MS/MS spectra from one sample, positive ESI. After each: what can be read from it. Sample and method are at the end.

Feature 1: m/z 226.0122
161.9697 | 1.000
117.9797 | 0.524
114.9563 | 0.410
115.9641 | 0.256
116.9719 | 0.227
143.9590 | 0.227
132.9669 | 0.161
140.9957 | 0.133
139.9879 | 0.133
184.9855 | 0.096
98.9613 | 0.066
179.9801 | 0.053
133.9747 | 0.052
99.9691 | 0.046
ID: Likely inorganic or metal-containing ion. Retention time: 787 s.

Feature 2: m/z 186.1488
154.1227 | 1.000 C9H16NO+ (CH4O lost)
186.1489 | 0.851 precursor
168.1384 | 0.514 C10H18NO+ (H2O lost)
109.1013 | 0.377 C8H13+ (C2H7NO2 lost)
162.9927 | 0.272
110.0715 | 0.143
137.0961 | 0.125 C9H13O+ (CH7NO lost)
145.0509 | 0.102
81.0702 | 0.101 C6H9+
119.0856 | 0.098 C9H11+ (CH9NO2 lost)
95.0855 | 0.084 C7H11+ (C3H9NO2 lost)
159.0668 | 0.076
97.0761 | 0.072
121.9661 | 0.071
ID: C10H20NO2+; most likely C10H19NO2 as [M+H]+. No structure assigned. Retention time: 700 s.
Candidates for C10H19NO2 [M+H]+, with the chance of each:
0.20 methyl 2-[1-(aminomethyl)cyclohexyl]acetate, COC(=O)CC1(CN)CCCCC1
0.80 none of these

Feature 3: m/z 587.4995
154.1227 | 1.000 C9H16NO+
274.2016 | 0.496 C14H28NO4+
418.3687 | 0.299
462.3929 | 0.194
538.4461 | 0.149 C32H60NO5+ (CH7NO lost)
109.1013 | 0.074 C8H13+
181.1225 | 0.057 C11H17O2+
199.1330 | 0.048 C11H19O3+
213.1479 | 0.046 C12H21O3+
198.1499 | 0.026
137.0963 | 0.024
493.9003 | 0.019
143.1755 | 0.016
86.0498 | 0.016
ID: Ion formula probably C33H67N2O6+. This ion alone may not settle the call. Retention time: 718 s.

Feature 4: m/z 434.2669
154.1228 | 1.000 C9H16NO+
112.1122 | 0.358 C7H14N+
274.2013 | 0.205
119.0860 | 0.141 C9H11+
109.1014 | 0.120 C8H13+
143.1071 | 0.110 C8H15O2+
181.1228 | 0.106 C11H17O2+
107.0859 | 0.101 C8H11+
95.0857 | 0.096 C7H11+
93.0703 | 0.083 C7H9+
99.0442 | 0.078 C5H7O2+
109.0650 | 0.071 C7H9O+
85.0652 | 0.070 C5H9O+
199.1321 | 0.070 C11H19O3+
ID: Ion formula probably C21H41NO6P+. This ion alone may not settle the call. Retention time: 605 s.

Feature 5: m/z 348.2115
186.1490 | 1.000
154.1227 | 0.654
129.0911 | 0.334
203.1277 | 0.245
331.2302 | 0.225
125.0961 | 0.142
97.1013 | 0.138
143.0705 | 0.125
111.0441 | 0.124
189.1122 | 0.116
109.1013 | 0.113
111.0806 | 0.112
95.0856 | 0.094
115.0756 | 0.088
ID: By mass alone: 154.1227 C9H16NO+, 143.0705 C7H11O3+, 129.0911 C7H13O2+, 125.0961 C8H13O+, 115.0756 C6H11O2+, 111.0806 C7H11O+, 111.0441 C6H7O2+, 109.1013 C8H13+, 97.1013 C7H13+, 95.0856 C7H11+. Retention time: 612 s.

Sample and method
Source given for the study: environmental samples
Instrument: Q Exactive
Setting: coral reef
Material: reef water dissolved organic matter
Project: Moorea2021 Diel PearlJam Recharge
Tags: Coral reefs, DOM
